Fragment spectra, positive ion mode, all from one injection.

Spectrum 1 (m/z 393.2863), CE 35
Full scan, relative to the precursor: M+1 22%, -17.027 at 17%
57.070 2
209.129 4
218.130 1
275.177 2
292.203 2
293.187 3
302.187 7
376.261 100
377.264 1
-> [M+NH4]+ of C21H33N3O3; best candidate, uncertain: CC(C)(C)C(=O)Nc1cc(NC(=O)C(C)(C)C)cc(NC(=O)C(C)(C)C)c1. Likely class: Benzene and substituted derivatives. It comes off at 109 s.
Fragment ions: 376.261: C21H34N3O3+
Structure candidates for C21H33N3O3 [M+NH4]+, most likely first: CC(C)(C)C(=O)Nc1cc(NC(=O)C(C)(C)C)cc(NC(=O)C(C)(C)C)c1 (66%); N-[3,5-bis(2-methylbutanoylamino)phenyl]-2-methylbutanamide, CCC(C)C(=O)Nc1cc(NC(=O)C(C)CC)cc(NC(=O)C(C)CC)c1 (5%); other (29%)

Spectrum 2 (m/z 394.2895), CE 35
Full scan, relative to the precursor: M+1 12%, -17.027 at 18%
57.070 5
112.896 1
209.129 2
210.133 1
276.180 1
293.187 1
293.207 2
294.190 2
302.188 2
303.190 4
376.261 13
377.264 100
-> Tentative composition C21H37N4O3+. The selected precursor is its M+1 isotope peak. It comes off at 110 s.

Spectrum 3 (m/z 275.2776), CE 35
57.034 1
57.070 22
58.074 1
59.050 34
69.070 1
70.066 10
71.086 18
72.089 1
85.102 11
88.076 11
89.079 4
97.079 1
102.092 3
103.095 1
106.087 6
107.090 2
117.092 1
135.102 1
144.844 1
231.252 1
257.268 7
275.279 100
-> The ion is C16H36NO2+. The selected precursor is its M+1 isotope peak. The spectrum may be mixed. It comes off at 111 s.

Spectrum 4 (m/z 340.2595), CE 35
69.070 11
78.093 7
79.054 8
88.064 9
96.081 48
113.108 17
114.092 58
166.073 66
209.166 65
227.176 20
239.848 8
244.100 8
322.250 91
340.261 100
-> [M+H]+ of C18H33N3O3, probably O=C1CCCCCNC(=O)CCCCCNC(=O)CCCCCN1. Likely class: Lactams. The spectrum may be mixed. It comes off at 112 s.
Fragment ions: 69.070: C5H9+; 79.054: C6H7+; 96.081: C6H10N+; 113.108: C6H13N2+; 114.092: C6H12NO+; 209.166: C12H21N2O+; 227.176: C12H23N2O2+; 322.250: C18H32N3O2+; 340.261: precursor
Structure candidates for C18H33N3O3 [M+H]+, most likely first: O=C1CCCCCNC(=O)CCCCCNC(=O)CCCCCN1 (73%); other (27%)

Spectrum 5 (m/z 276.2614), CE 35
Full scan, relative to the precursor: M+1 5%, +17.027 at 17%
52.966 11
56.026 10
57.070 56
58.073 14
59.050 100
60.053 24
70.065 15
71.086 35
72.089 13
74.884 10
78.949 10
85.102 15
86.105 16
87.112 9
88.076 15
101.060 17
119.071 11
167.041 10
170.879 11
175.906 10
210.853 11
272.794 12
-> No annotation. It comes off at 112 s.

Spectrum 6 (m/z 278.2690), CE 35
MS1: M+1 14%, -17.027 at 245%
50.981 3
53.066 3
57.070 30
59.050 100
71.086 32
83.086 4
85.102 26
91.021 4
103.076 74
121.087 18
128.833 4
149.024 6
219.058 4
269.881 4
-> [M+NH4]+ of C15H32O3; a weak lead is 1-[2-(2-methoxyethoxy)ethoxy]decane, CCCCCCCCCCOCCOCCOC or something close to it. It comes off at 112 s.
Fragment ions: 57.070: C4H9+; 59.050: C3H7O+; 71.086: C5H11+; 85.102: C6H13+; 103.076: C5H11O2+; 121.087: C5H13O3+
Structure candidates for C15H32O3 [M+NH4]+, most likely first: 1-[2-(2-methoxyethoxy)ethoxy]decane, CCCCCCCCCCOCCOCCOC (52%); 2-(1-decoxypropan-2-yloxy)ethanol, CCCCCCCCCCOCC(C)OCCO (4%); other (44%)

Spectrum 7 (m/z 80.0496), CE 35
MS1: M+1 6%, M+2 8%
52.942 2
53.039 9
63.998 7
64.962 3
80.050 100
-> The ion is C5H6N+. Possibly formed in the source. It comes off at 112 s.

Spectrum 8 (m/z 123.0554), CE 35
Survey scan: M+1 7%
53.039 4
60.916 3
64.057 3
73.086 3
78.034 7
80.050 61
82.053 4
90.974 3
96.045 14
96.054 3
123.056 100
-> Likely Nicotinamide, NC(=O)c1cccnc1 or a close isomer (C6H6N2O, [M+H]+). It comes off at 113 s.
Fragment ions: 53.039: C4H5+; 78.034: C5H4N+; 80.050: C5H6N+; 96.045: C5H6NO+; 123.056: precursor
Structure candidates for C6H6N2O [M+H]+, most likely first: Nicotinamide, NC(=O)c1cccnc1 (43%); other (57%)

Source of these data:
Source: Vibrio cholerae
Acquired on: Thermo Fusion Orbitrap
Sample: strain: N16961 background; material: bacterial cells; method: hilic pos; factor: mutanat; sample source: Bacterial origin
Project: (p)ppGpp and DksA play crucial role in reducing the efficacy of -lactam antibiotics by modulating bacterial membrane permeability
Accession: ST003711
